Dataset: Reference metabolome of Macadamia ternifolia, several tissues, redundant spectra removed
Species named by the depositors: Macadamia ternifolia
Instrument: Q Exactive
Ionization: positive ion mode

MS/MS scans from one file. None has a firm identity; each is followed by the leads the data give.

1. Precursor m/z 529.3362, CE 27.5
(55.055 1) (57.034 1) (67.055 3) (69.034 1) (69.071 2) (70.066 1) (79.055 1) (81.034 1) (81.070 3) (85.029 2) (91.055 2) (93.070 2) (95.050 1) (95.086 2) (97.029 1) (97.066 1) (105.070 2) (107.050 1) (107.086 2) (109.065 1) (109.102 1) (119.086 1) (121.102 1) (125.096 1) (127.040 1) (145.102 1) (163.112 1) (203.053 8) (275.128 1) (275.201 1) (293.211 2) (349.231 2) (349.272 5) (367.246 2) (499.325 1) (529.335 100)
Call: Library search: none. No confident formula. Mass differences fit C6H12O6 to 349.272. Fragments with one fitting formula: 95.086 C7H11+, 91.055 C7H7+, 81.070 C6H9+.

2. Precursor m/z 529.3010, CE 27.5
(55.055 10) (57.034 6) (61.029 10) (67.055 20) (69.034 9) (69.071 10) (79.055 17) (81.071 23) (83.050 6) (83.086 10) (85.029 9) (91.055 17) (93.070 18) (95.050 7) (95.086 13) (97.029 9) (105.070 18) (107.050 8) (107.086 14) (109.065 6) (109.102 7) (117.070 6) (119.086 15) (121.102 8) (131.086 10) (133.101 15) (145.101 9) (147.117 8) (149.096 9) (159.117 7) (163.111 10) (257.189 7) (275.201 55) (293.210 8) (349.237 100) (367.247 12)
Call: Likely formula C27H44O10 ([M+H]+, ion C27H45O10+).

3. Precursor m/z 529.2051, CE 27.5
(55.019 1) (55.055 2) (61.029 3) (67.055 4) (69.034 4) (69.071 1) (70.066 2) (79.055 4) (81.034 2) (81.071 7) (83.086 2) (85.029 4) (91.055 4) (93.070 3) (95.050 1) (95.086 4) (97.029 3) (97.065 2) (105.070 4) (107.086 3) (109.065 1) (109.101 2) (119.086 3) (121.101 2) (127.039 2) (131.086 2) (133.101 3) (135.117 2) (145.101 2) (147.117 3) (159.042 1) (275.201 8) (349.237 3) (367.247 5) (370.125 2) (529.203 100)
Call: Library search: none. No confident formula. Fragments with one fitting formula: 105.070 C8H9+, 91.055 C7H7+, 81.071 C6H9+.

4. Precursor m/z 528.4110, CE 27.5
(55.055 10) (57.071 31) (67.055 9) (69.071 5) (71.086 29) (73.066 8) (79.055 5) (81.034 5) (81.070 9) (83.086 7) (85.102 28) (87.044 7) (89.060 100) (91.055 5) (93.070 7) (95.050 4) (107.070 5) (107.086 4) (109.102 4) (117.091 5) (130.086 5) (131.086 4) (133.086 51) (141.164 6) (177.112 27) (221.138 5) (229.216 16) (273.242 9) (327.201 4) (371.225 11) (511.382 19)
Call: Tentatively CCCCCCCCCCOCCOCCOCCOCCOCCOCCOCCOCCO or a related isomer (C26H54O9, [M+NH4]+). Likely class: Organooxygen compounds.
Structure candidates for C26H54O9 [M+NH4]+, most likely first: 69% CCCCCCCCCCOCCOCCOCCOCCOCCOCCOCCOCCO; 31% other

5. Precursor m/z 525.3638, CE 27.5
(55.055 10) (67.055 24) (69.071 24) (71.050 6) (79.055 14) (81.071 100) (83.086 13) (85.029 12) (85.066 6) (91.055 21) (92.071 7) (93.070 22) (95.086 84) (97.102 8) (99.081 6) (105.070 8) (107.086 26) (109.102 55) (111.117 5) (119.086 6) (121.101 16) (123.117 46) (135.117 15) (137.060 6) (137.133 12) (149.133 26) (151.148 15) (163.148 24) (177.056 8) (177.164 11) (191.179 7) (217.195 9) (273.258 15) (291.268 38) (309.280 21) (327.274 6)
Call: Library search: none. No confident formula. Fragments with one fitting formula: 109.102 C8H13+, 95.086 C7H11+, 81.071 C6H9+.

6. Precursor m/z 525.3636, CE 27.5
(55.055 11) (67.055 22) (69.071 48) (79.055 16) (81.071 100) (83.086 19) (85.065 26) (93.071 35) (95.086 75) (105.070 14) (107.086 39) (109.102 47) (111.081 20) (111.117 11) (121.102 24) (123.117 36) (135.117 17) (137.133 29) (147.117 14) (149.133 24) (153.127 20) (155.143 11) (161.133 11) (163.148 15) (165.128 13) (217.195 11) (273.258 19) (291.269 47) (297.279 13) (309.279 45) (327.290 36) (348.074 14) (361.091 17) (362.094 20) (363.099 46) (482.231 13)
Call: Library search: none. No confident formula. Fragments with one fitting formula: 109.102 C8H13+, 95.086 C7H11+, 81.071 C6H9+.

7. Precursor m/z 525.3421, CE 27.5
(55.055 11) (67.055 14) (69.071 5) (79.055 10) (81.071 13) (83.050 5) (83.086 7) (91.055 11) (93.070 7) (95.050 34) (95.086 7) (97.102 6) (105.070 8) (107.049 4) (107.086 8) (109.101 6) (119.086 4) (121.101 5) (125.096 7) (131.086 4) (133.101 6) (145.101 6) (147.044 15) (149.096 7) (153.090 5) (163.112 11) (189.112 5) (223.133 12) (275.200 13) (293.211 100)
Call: Best ion formula, uncertain: C29H49O8+.

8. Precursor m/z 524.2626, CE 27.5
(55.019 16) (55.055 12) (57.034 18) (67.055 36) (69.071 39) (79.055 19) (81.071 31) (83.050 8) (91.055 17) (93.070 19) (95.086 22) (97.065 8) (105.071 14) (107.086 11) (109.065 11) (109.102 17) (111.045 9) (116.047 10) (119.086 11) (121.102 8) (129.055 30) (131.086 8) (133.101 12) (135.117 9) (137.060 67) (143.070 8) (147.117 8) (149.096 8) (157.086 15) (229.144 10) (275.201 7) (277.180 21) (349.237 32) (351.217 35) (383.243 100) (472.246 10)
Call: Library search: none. No confident formula. Mass differences fit C2H8NO4P to 383.243. Fragments with one fitting formula: 129.055 C6H9O3+, 95.086 C7H11+, 81.071 C6H9+.

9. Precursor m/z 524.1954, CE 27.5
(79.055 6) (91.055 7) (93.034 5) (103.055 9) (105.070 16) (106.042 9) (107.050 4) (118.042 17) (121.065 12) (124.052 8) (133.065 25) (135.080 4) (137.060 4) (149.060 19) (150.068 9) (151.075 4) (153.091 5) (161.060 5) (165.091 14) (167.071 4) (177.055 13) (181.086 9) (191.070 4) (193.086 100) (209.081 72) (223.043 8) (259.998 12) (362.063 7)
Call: Best ion formula, uncertain: C25H34NO9S+.

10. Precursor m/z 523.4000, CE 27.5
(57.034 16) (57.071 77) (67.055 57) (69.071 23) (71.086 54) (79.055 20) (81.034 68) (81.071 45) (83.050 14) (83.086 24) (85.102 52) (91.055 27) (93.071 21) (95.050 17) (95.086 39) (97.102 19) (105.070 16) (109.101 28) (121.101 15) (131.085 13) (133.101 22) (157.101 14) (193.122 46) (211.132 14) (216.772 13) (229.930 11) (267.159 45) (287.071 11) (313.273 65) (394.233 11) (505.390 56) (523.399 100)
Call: Likely formula C31H54O6 ([M+H]+, ion C31H55O6+).

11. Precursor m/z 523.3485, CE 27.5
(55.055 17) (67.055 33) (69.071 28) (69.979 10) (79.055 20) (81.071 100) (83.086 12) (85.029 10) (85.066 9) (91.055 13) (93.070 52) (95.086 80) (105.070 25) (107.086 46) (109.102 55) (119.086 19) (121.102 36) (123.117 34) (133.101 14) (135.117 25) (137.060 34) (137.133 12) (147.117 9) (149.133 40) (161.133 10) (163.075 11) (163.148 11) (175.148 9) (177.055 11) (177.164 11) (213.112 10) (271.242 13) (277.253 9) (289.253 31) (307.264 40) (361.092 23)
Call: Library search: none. No confident formula. Fragments with one fitting formula: 109.102 C8H13+, 95.086 C7H11+, 81.071 C6H9+.

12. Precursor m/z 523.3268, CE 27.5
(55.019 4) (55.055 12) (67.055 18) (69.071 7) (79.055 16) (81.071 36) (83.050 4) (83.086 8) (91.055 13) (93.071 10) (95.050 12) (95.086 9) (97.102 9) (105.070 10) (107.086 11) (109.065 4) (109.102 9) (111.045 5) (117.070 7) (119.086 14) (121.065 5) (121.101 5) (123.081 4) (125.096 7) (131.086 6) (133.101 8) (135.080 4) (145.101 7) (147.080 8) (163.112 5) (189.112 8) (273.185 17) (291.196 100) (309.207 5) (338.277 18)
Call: Best ion formula, uncertain: C29H47O8+.

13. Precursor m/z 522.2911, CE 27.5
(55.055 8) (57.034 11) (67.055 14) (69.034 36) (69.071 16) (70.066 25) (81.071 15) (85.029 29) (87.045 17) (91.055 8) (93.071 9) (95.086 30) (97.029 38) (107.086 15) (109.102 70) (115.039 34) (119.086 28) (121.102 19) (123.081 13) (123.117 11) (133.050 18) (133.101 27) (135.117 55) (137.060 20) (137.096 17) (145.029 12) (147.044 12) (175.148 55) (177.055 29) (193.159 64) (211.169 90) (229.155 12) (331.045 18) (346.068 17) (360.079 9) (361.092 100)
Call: Composition C24H44NO11+; not identified further.

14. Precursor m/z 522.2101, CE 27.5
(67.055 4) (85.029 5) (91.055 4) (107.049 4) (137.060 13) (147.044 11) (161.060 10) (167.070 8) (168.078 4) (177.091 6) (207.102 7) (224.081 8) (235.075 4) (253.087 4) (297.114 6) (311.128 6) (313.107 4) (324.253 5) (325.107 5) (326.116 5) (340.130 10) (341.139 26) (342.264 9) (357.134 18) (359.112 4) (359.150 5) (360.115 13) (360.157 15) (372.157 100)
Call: Likely formula C25H27N7O6 ([M+H]+, ion C25H28N7O6+). Likely class: Pyrazolo[1,5-a][1,3,5]triazines.
Structure candidates for C25H27N7O6 [M+H]+, most likely first: 13% O=C(CNc1nc2c(cnn2CCCc2ccccc2)c2nc(-c3ccco3)nn12)C(O)C(O)C(O)CO (in silico); 87% other

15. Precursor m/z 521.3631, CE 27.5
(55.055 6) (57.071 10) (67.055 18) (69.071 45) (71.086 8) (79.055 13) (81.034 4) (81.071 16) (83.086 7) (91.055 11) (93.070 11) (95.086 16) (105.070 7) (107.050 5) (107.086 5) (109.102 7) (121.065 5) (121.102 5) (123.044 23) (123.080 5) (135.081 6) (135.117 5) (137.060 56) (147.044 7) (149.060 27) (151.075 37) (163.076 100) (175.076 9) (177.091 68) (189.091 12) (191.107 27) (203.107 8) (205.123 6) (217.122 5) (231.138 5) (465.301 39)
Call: Best ion formula, uncertain: C34H49O4+.

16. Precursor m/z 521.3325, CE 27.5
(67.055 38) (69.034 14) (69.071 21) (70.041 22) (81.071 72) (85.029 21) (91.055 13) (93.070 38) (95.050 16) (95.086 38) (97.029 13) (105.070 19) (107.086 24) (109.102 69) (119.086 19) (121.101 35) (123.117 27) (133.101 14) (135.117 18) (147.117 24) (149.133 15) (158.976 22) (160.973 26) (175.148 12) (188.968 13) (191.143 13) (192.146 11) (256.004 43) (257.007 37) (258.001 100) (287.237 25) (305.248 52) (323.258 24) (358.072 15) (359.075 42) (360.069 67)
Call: Best ion formula, uncertain: C26H49O10+.
